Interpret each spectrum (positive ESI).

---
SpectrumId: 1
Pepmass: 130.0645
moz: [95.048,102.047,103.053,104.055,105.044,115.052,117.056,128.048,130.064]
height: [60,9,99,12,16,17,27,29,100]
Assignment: Ion formula C9H8N+; adduct and structure open. Possibly formed in the source. It comes off at 317 s.

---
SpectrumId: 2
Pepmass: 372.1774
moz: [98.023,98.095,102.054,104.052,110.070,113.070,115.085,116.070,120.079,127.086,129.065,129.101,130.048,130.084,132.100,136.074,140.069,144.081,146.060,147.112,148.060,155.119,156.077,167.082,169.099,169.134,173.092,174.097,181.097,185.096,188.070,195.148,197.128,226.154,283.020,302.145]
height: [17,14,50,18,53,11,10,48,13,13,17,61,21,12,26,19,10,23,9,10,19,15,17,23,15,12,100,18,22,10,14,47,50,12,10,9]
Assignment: Mass differences fit C8H13NO5 to 169.099. Small ions: 144.081 C10H10N+, 120.079 C8H10N+, 116.070 C5H10NO2+, 115.085 C5H11N2O+, 113.070 C5H9N2O+, 102.054 C4H8NO2+, 98.023 C4H4NO2+. No formula scored well. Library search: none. It comes off at 218 s.

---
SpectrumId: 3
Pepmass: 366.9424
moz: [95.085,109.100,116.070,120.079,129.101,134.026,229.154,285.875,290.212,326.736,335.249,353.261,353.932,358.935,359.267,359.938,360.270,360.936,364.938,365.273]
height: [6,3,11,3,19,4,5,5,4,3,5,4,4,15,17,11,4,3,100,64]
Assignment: Small ions: 116.070 C5H10NO2+, 95.085 C7H11+. No formula scored well. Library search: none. It comes off at 324 s.

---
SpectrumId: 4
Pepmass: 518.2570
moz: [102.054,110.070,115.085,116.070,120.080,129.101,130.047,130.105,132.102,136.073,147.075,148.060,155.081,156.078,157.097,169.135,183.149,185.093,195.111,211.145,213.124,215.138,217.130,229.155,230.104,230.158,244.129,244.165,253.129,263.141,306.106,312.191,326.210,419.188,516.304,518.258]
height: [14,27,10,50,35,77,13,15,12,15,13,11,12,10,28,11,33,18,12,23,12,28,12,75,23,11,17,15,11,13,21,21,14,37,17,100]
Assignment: Ion C23H37N5NaO7+, likely [M+Na]+ of C23H37N5O7; structure open. Likely class: Polypeptides. Another ion of the same compound would help confirm this. It comes off at 297 s.
Fragment ions: 102.054 C4H8NO2+ | 116.070 C5H10NO2+ | 120.080 C8H10N+ | 130.047 C3H9NNaO3+ | 132.102 C6H14NO2+ | 147.075 C5H11N2O3+ | 155.081 C7H11N2O2+ | 156.078 C9H11NNa+ | 183.149 C10H19N2O+ | 185.093 C11H14NaO+ | 195.111 C10H15N2O2+ | 213.124 C13H18NaO+ | 217.130 C11H18N2NaO+ | 263.141 C19H19O+ | 326.210 C21H28NO2+ | 518.258 C23H37N5NaO7+ precursor

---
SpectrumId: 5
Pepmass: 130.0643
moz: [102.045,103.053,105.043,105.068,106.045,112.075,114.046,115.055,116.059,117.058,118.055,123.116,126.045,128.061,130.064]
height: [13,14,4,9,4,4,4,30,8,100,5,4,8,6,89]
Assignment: Tentative composition C9H8N+. Possibly formed in the source. It comes off at 112 s.
Fragment ions: 102.045 C8H6+• | 103.053 C8H7+ | 117.058 C8H7N+•

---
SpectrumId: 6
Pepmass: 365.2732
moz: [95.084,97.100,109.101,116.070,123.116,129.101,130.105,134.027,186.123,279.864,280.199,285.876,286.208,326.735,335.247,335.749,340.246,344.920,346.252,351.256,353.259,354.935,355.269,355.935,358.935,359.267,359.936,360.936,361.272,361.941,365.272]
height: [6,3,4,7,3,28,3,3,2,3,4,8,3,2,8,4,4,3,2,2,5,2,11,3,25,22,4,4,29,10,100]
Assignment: Small ions: 123.116 C9H15+, 116.070 C5H10NO2+, 109.101 C8H13+, 97.100 C7H13+. No formula scored well. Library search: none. It comes off at 323 s.

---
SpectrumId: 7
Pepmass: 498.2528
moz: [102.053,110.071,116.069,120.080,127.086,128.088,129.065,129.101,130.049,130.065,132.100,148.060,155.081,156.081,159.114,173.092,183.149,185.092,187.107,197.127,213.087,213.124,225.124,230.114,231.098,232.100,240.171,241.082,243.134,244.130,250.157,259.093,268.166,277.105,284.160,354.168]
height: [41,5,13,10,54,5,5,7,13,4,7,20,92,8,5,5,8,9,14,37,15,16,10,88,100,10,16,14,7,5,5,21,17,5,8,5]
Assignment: Small ions: 130.049 C5H8NO3+, 120.080 C8H10N+, 116.069 C5H10NO2+, 102.053 C4H8NO2+. No formula scored well. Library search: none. It comes off at 228 s.

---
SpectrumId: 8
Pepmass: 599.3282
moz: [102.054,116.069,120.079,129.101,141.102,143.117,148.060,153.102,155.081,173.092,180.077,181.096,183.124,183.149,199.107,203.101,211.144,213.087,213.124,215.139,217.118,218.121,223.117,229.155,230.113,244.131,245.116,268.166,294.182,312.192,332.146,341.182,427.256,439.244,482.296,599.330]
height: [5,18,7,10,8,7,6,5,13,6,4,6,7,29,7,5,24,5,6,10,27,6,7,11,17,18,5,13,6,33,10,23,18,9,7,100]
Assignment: Small ions: 120.079 C8H10N+, 116.069 C5H10NO2+, 102.054 C4H8NO2+. Commonly read as 120.079 (phenylalanine immonium), though other structures fit. No formula scored well. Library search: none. It comes off at 271 s.

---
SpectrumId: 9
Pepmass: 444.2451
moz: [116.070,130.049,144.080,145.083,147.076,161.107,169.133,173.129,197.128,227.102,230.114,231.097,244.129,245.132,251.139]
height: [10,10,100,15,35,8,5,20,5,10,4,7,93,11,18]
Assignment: Ion C19H34N5O7+, likely [M+H]+ of C19H33N5O7; structure open. This scan alone may not settle the call. It comes off at 114 s.
Fragment ions: 116.070 C5H10NO2+ | 130.049 C5H8NO3+ | 144.080 C10H10N+ | 147.076 C5H11N2O3+ | 161.107 C10H13N2+ | 169.133 C9H17N2O+ | 197.128 C10H17N2O2+ | 227.102 C10H15N2O4+ | 231.097 C9H15N2O5+ | 251.139 C13H19N2O3+

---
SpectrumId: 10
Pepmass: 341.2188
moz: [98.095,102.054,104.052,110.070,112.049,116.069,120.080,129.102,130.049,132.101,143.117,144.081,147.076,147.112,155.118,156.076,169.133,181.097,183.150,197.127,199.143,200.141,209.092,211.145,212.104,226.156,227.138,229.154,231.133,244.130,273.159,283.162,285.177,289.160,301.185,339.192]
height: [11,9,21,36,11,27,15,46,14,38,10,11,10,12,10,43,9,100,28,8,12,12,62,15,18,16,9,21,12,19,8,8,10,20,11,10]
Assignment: Small ions: 155.118 C8H15N2O+, 144.081 C10H10N+, 130.049 C5H8NO3+, 120.080 C8H10N+, 116.069 C5H10NO2+, 112.049 C4H6N3O+, 102.054 C4H8NO2+, 98.095 C6H12N+. Ranked ion formulas (unconfirmed): C16H29N4O4+ 0.14. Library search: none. It comes off at 255 s.

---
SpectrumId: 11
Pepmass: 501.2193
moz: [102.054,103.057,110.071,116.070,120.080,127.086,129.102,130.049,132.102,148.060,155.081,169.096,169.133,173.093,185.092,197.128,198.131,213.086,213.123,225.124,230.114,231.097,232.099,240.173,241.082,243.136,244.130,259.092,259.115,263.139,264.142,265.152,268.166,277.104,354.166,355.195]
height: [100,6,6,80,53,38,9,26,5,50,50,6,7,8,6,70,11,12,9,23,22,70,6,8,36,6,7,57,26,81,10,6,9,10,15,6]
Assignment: Small ions: 169.133 C9H17N2O+, 132.102 C6H14NO2+, 130.049 C5H8NO3+, 120.080 C8H10N+, 116.070 C5H10NO2+, 102.054 C4H8NO2+. Commonly read as 120.080 (phenylalanine immonium), though other structures fit. No formula scored well. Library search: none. It comes off at 221 s.

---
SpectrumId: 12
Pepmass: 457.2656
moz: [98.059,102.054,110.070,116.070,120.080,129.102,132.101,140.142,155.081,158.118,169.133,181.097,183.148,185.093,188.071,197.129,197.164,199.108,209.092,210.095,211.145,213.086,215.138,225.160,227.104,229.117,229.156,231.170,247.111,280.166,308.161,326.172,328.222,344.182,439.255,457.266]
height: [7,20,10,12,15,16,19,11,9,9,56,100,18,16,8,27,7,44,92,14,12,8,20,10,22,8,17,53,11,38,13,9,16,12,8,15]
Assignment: Ion C21H37N4O7+, likely [M+H]+ of C21H36N4O7; structure open. Likely class: Polypeptides. It comes off at 268 s.
Fragment ions: 98.059 C5H8NO+ | 102.054 C4H8NO2+ | 110.070 C5H8N3+ | 116.070 C5H10NO2+ | 120.080 C8H10N+ | 132.101 C6H14NO2+ | 140.142 C9H18N+ | 155.081 C7H11N2O2+ | 169.133 C9H17N2O+ | 183.148 C10H19N2O+ | 185.093 C11H11N3+• | 188.071 C11H10NO2+ | 197.164 C11H21N2O+ | 199.108 C9H15N2O3+ | 209.092 C13H11N3+• | 213.086 C9H13N2O4+ | 215.138 C10H19N2O3+ | 229.117 C10H17N2O4+ | 231.170 C11H23N2O3+ | 247.111 C18H15O+ | 280.166 C19H22NO+ | 308.161 C20H22NO2+ | 326.172 C20H24NO3+ | 439.255 C21H35N4O6+ | 457.266 C21H37N4O7+ precursor
Possible structures for C21H36N4O7 [M+H]+ (probability): CC(C)CC(NC(=O)C(NC(=O)C1CCCN1C(=O)C(N)CCC(=O)O)C(C)C)C(=O)O (in silico), p=7% | CCC(C)C(NC(=O)C(NC(=O)C1CCCN1C(=O)C(N)CCC(=O)O)C(C)C)C(=O)O (in silico), p=4% | not listed, p=89%

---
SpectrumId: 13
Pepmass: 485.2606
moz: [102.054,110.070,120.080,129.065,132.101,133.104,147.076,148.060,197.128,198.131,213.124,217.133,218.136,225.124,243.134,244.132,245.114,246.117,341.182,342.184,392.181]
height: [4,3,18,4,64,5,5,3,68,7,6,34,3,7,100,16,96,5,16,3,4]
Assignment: Tentative composition C22H37N4O8+. Another ion of the same compound would help confirm this. It comes off at 238 s.
Fragment ions: 102.054 C4H8NO2+ | 120.080 C8H10N+ | 132.101 C6H14NO2+ | 147.076 C5H11N2O3+ | 197.128 C10H17N2O2+ | 217.133 C13H17N2O+ | 243.134 C11H19N2O4+ | 244.132 C15H18NO2+ | 392.181 C19H26N3O6+

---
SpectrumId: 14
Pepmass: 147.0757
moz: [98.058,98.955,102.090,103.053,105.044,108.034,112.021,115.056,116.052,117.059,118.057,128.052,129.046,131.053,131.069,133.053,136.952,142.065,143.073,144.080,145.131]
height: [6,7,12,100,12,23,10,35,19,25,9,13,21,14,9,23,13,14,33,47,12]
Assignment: No formula scored well. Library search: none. It comes off at 280 s.

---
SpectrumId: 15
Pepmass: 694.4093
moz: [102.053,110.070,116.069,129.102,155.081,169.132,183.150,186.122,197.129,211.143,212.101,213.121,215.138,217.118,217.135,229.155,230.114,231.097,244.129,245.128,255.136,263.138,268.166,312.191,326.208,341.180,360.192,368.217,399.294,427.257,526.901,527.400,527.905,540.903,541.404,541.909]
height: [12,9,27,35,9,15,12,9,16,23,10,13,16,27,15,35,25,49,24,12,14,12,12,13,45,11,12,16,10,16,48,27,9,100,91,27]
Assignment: Small ions: 116.069 C5H10NO2+, 102.053 C4H8NO2+. No formula scored well. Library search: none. It comes off at 325 s.

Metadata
Species: Photorhabdus or Xenorhabdus
Instrument: impact
Preparation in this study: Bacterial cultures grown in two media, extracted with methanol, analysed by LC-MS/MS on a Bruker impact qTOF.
Method: Bruker impact qTOF LC-MS/MS
Material: bacterial culture extract
Extract: methanol
Dataset: PhotoXeno Thai screen
Repository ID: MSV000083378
